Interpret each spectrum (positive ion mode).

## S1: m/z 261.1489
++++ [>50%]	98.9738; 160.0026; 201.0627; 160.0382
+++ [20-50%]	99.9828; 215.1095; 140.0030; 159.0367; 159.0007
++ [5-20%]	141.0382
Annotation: Tentative composition C16H21O3+. May be an in-source fragment. Some main peaks are unassigned, so the spectrum may be mixed. Elutes at 5.5 min.

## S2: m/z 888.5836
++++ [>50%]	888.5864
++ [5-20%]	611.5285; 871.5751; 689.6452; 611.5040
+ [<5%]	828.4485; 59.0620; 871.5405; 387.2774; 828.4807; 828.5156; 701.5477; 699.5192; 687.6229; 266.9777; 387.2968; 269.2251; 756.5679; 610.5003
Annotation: Tentative composition C49H88KNO8P+. Elutes at 5.2 min.
Annotated peaks: 269.2251: C20H29+ | 689.6452: C45H85O4+ (C4H3KNO4P lost) | 888.5864: C49H88KNO8P+ (precursor)

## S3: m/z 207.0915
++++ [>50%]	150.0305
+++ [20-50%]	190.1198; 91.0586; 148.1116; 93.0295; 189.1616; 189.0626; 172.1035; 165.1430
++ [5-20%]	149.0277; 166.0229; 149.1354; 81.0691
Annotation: Fragments with one fitting formula: 81.0691 C6H9+. No confident formula. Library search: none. Elutes at 5.1 min.

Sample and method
Sample origin: Mus musculus
Study design: Male C57BL6 mice were fed control or high-fat diet, some given streptozotocin, and some switched back from high-fat to control chow (diet reversal). Plasma, sciatic nerve and dorsal root ganglia were collected at 16 or 24 weeks of age to study effects on neuropathy by lipidomics.
Treatment: control diet
Strain: C57BL/6
Time: 16 weeks of age
Material: sciatic nerve
Project: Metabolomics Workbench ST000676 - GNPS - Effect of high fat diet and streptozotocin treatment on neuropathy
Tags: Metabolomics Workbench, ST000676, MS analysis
